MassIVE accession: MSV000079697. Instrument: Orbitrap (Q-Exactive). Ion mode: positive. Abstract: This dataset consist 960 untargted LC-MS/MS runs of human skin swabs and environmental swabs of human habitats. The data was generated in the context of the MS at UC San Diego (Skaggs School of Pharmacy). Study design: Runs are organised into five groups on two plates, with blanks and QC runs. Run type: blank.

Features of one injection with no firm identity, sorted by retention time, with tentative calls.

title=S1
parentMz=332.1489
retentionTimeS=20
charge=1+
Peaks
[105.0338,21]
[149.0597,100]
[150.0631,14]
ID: Likely Diethylene glycol dibenzoate, O=C(OCCOCCOC(=O)c1ccccc1)c1ccccc1 (C18H18O5, [M+NH4]+). Likely class: Benzene and substituted derivatives. (p = 0.81).
Possible structures for C18H18O5 [M+NH4]+ (probability): Diethylene glycol dibenzoate, O=C(OCCOCCOC(=O)c1ccccc1)c1ccccc1, p=81%; none of these, p=19%
Peak assignments: m/z 149.0597 C9H9O2+ (*CCOC(=O)c1ccccc1); m/z 105.0338 C7H5O+ benzoyl

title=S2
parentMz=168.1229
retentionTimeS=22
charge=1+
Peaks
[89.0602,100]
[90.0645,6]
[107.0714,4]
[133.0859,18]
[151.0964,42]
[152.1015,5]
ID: Likely Triethylene glycol, OCCOCCOCCO (C6H14O4, [M+NH4]+). Likely class: Organooxygen compounds. (p = 0.81).
Possible structures for C6H14O4 [M+NH4]+ (probability): Triethylene glycol, OCCOCCOCCO, p=81%; none of these, p=19%
Peak assignments: m/z 151.0964 C6H15O4+ (NH3 lost); m/z 133.0859 C6H13O3+ (H2O + NH3 lost); m/z 89.0602 C4H9O2+ (*CCOCCO)

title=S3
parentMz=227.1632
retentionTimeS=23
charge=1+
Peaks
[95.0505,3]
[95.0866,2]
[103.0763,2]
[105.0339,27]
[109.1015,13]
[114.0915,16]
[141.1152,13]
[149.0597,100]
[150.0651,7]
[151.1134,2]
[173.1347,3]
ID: Ion formula probably C13H23O3+. The call may need more than this one scan. Some main peaks are unassigned, so the spectrum may be mixed.

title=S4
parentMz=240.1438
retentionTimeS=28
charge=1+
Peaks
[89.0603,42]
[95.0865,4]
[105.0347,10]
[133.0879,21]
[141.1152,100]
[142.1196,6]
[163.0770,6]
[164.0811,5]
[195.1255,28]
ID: Ion formula probably C9H22NO6+. The call may need more than this one scan. (p = 0.73).
Peak assignments: m/z 89.0603 C4H9O2+

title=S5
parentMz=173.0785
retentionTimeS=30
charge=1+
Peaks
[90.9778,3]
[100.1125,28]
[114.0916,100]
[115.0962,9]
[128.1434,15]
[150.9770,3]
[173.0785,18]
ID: Composition C6H14NaO4+; not identified further. Another ion of the same compound would help confirm this. Some main peaks are unassigned, so the spectrum may be mixed.

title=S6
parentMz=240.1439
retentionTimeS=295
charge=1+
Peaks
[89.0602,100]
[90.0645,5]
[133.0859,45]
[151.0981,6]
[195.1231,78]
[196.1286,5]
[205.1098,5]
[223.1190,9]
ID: Tentatively 2-[2-[2-(2-hydroxyethoxy)ethoxy]ethoxy]ethyl formate, O=COCCOCCOCCOCCO (C9H18O6, [M+NH4]+). Likely class: Carboxylic acids and derivatives. (p = 0.63).
Possible structures for C9H18O6 [M+NH4]+ (probability): 2-[2-[2-(2-hydroxyethoxy)ethoxy]ethoxy]ethyl formate, O=COCCOCCOCCOCCO, p=63%; none of these, p=37%
Peak assignments: m/z 195.1231 C8H19O5+ (CH3NO lost); m/z 133.0859 C6H13O3+; m/z 89.0602 C4H9O2+

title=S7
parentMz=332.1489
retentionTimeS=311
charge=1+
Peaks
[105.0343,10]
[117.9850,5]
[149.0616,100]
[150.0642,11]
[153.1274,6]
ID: Ion formula probably C18H22NO5+. The call may need more than this one scan. Some main peaks are unassigned, so the spectrum may be mixed.

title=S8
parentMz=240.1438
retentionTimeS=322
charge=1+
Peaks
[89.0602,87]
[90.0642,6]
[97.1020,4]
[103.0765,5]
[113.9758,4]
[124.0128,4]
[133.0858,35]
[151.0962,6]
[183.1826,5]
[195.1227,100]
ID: Tentatively 2-[2-[2-(2-hydroxyethoxy)ethoxy]ethoxy]ethyl formate, O=COCCOCCOCCOCCO (C9H18O6, [M+NH4]+). Likely class: Carboxylic acids and derivatives. (p = 0.62).
Possible structures for C9H18O6 [M+NH4]+ (probability): 2-[2-[2-(2-hydroxyethoxy)ethoxy]ethoxy]ethyl formate, O=COCCOCCOCCOCCO, p=62%; none of these, p=38%
Peak assignments: m/z 195.1227 C8H19O5+ (CH3NO lost); m/z 151.0962 C6H15O4+ (C3H7NO2 lost); m/z 133.0858 C6H13O3+; m/z 103.0765 C5H11O2+; m/z 97.1020 C7H13+; m/z 89.0602 C4H9O2+
